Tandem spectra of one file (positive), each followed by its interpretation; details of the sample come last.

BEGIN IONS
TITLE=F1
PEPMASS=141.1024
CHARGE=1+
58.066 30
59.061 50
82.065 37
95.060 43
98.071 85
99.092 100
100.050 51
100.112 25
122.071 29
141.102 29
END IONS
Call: Likely formula C7H12N2O ([M+H]+, ion C7H13N2O+). Confidence 0.83. Observed at 492 s.
Fragment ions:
  m/z 58.066 C3H8N+ (loss of C4H5NO)
  m/z 59.061 C2H7N2+ (loss of C5H6O)
  m/z 82.065 C5H8N+ (loss of C2H5NO)
  m/z 95.060 C5H7N2+ (loss of C2H6O)
  m/z 99.092 C5H11N2+ (loss of C2H2O)
  m/z 141.102 C7H13N2O+ precursor

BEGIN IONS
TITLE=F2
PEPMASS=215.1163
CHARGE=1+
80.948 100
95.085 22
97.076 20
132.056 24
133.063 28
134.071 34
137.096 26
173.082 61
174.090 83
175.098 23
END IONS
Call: No confident match or formula. Observed at 492 s.

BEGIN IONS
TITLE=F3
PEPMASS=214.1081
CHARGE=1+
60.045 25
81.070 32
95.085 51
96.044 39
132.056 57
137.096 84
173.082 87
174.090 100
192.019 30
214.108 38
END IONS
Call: Ion formula C11H12N5+; adduct and structure open. A better scan would help confirm this. Confidence 0.94. Observed at 492 s.
Fragment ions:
  m/z 81.070 C6H9+ (loss of C5H3N5)
  m/z 132.056 C7H6N3+ (loss of C4H6N2)
  m/z 173.082 C9H9N4+ (loss of C2H3N)
  m/z 174.090 C9H10N4+•
  m/z 214.108 C11H12N5+ precursor

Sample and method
Instrument: Q Exactive
Run type: blank
Data set: Mice GI lumen contents
